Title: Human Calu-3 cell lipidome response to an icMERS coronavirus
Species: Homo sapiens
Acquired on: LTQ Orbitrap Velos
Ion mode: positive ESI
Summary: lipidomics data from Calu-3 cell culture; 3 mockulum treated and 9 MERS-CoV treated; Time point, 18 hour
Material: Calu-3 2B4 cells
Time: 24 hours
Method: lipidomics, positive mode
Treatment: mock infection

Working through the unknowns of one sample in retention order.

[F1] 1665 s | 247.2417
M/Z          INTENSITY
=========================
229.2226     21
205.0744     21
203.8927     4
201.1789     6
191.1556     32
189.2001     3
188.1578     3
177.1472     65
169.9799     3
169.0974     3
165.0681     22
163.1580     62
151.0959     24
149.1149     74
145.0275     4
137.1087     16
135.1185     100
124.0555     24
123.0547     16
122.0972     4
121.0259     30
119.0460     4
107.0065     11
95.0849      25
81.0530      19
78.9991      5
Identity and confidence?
Ion formula C18H31+; adduct and structure open. This scan alone may not settle the call. Some main peaks are unassigned, so the spectrum may be mixed.

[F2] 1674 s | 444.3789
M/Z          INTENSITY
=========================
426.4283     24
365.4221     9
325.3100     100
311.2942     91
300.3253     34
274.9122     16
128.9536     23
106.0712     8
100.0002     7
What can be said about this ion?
Candidate ion formulas, none certain: C24H50N3O4+ (53% of fragment height). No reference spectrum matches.

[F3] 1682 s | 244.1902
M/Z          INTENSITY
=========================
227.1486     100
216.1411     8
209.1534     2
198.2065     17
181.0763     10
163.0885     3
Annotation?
Ion formula C13H26NO3+; adduct and structure open. This scan alone may not settle the call. Some main peaks are unassigned, so the spectrum may be mixed.
